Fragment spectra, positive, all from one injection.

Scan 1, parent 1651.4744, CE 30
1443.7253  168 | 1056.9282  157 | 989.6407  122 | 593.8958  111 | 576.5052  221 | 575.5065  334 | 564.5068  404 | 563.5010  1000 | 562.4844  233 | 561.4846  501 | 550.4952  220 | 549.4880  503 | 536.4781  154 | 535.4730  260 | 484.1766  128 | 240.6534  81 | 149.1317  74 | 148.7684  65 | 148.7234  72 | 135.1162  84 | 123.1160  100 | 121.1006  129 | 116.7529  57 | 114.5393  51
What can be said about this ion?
Best ion formula, uncertain: C104H196NO12+. This ion alone may not settle the call. Much of the strong signal is not assigned to this ion. RT = 1507 s

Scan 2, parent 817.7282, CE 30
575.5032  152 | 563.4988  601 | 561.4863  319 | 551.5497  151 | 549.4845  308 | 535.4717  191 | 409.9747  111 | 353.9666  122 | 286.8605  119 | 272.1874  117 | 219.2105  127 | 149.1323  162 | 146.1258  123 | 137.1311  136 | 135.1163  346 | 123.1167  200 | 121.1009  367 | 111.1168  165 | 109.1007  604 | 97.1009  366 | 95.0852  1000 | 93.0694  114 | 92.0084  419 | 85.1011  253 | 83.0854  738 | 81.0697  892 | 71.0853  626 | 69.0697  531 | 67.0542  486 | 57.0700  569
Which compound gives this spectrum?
Best ion formula, uncertain: C52H97O6+. RT = 1507 s.
Peak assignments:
- 57.0700 C4H9+
- 67.0542 C5H7+
- 69.0697 C5H9+
- 71.0853 C5H11+
- 81.0697 C6H9+
- 83.0854 C6H11+
- 85.1011 C6H13+
- 93.0694 C7H9+
- 95.0852 C7H11+
- 97.1009 C7H13+
- 109.1007 C8H13+
- 111.1168 C8H15+
- 121.1009 C9H13+
- 123.1167 C9H15+
- 135.1163 C10H15+
- 149.1323 C11H17+
- 219.2105 C16H27+
- 535.4717 C34H63O4+
- 549.4845 C35H65O4+
- 561.4863 C36H65O4+
- 575.5032 C37H67O4+

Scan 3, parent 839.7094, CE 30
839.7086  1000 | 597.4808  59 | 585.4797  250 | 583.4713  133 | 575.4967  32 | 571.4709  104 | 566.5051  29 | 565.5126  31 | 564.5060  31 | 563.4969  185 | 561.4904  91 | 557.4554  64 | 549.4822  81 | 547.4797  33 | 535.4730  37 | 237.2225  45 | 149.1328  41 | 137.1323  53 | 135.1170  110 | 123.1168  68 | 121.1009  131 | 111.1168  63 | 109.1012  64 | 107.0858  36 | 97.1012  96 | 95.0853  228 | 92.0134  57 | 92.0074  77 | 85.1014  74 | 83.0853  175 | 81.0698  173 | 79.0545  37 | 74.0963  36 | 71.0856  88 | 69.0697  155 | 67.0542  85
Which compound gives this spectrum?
The ion is C52H96NaO6+. Likely class: Glycerolipids. Estimated probability 0.93. RT = 1508 s.
Peak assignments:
- 67.0542 C5H7+
- 69.0697 C5H9+
- 71.0856 C5H11+
- 79.0545 C6H7+
- 81.0698 C6H9+
- 83.0853 C6H11+
- 85.1014 C6H13+
- 95.0853 C7H11+
- 97.1012 C7H13+
- 107.0858 C8H11+
- 109.1012 C8H13+
- 111.1168 C8H15+
- 121.1009 C9H13+
- 123.1168 C9H15+
- 135.1170 C10H15+
- 137.1323 C10H17+
- 149.1328 C11H17+
- 549.4822 C33H66NaO4+
- 557.4554 C36H61O4+
- 571.4709 C37H63O4+
- 839.7086 C52H96NaO6+ (precursor)

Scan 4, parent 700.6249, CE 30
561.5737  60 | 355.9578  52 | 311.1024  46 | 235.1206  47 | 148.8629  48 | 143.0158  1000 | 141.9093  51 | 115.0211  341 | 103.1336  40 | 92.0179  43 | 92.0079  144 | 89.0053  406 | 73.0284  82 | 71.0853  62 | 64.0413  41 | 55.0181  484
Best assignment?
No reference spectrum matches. No formula scored well. Small ions: 73.0284 C3H5O2+, 71.0853 C5H11+, 55.0181 C3H3O+. RT = 1508 s

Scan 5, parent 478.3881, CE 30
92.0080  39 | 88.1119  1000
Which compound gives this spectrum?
Best ion formula, uncertain: C29H52NO4+. Estimated probability 0.72. RT = 1511 s.
Peak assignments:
- 88.1119 C5H14N+

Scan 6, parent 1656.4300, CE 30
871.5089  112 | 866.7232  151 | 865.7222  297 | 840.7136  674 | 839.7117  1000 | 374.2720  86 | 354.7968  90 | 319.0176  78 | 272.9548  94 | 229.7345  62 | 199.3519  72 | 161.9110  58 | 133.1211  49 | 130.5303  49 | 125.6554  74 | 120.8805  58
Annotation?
Best ion formula, uncertain: C104H192NaO12+. This ion alone may not settle the call. Much of the strong signal is not assigned to this ion. RT = 1511 s

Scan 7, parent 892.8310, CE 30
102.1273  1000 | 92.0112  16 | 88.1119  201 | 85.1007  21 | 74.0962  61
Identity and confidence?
Best ion formula, uncertain: C56H110NO6+. Estimated probability 0.83. RT = 1511 s

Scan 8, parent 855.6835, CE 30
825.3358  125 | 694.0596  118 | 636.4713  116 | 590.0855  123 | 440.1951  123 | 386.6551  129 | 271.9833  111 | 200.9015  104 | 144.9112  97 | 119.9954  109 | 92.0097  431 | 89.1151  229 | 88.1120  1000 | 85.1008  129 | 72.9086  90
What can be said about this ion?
Best ion formula, uncertain: C52H96KO6+. This ion alone may not settle the call. Much of the strong signal is not assigned to this ion. RT = 1512 s

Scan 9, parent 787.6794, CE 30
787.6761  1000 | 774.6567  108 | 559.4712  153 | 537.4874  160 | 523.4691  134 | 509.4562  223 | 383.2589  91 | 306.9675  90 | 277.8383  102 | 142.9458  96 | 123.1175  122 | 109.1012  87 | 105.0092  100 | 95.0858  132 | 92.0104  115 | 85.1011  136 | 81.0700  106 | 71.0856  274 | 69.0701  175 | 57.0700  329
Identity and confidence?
Best ion formula, uncertain: C48H92NaO6+. RT = 1512 s.
Peak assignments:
- 57.0700 C4H9+
- 69.0701 C5H9+
- 71.0856 C5H11+
- 81.0700 C6H9+
- 85.1011 C6H13+
- 95.0858 C7H11+
- 109.1012 C8H13+
- 509.4562 C32H61O4+
- 537.4874 C34H65O4+
- 787.6761 C48H92NaO6+ (precursor)

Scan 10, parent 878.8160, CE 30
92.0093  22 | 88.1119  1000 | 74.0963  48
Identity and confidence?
Best ion formula, uncertain: C55H108NO6+. This scan alone may not settle the call. Estimated probability 0.88. RT = 1512 s

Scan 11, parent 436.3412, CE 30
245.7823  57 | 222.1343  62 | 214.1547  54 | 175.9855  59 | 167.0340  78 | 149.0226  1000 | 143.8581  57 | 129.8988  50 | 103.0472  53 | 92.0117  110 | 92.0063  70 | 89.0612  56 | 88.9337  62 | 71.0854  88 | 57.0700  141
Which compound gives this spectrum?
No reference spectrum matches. No formula scored well. Small ions: 71.0854 C5H11+, 57.0700 C4H9+. RT = 1514 s

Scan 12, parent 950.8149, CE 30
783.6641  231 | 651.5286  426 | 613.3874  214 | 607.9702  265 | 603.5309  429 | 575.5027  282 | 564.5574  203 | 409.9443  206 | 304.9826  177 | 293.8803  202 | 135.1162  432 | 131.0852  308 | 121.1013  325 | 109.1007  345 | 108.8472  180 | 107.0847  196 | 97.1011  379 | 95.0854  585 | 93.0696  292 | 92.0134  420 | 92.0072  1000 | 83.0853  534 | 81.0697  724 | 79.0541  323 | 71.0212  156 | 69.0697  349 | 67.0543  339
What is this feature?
The ion is C61H108NO6+. Estimated probability 0.95. RT = 1515 s.
Peak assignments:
- 67.0543 C5H7+
- 69.0697 C5H9+
- 79.0541 C6H7+
- 81.0697 C6H9+
- 83.0853 C6H11+
- 93.0696 C7H9+
- 95.0854 C7H11+
- 97.1011 C7H13+
- 107.0847 C8H11+
- 109.1007 C8H13+
- 121.1013 C9H13+
- 131.0852 C10H11+
- 135.1162 C10H15+
- 575.5027 C37H67O4+
- 603.5309 C39H71O4+

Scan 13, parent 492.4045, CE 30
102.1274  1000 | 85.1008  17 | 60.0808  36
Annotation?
Best ion formula, uncertain: C30H54NO4+. Estimated probability 0.81. RT = 1516 s

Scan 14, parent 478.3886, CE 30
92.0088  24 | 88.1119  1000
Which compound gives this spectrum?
Best ion formula, uncertain: C29H52NO4+. Likely class: Steroids and steroid derivatives. Estimated probability 0.90. RT = 1518 s.
Peak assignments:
- 88.1119 C5H14N+

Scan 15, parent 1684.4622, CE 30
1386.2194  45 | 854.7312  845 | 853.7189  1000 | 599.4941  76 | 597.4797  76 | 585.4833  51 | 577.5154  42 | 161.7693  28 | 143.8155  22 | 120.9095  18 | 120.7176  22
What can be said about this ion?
Best ion formula, uncertain: C106H196NaO12+. This ion alone may not settle the call. Much of the strong signal is not assigned to this ion. RT = 1518 s

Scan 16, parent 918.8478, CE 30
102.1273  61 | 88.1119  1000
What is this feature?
Best ion formula, uncertain: C58H112NO6+. Estimated probability 0.83. RT = 1518 s

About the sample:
Species: Mus musculus
MS platform: Thermo Q Exactive Orbitrap
This injection: time: 96 h; material: differentiated adipocytes (cultured cells); treatment: branched-chain fatty acid mix (iso-FA 16:0, iso-FA 17:0, anteiso-FA 17:0); genotype: wild type; strain: 3T3-L1; dose: 100 uM
Title: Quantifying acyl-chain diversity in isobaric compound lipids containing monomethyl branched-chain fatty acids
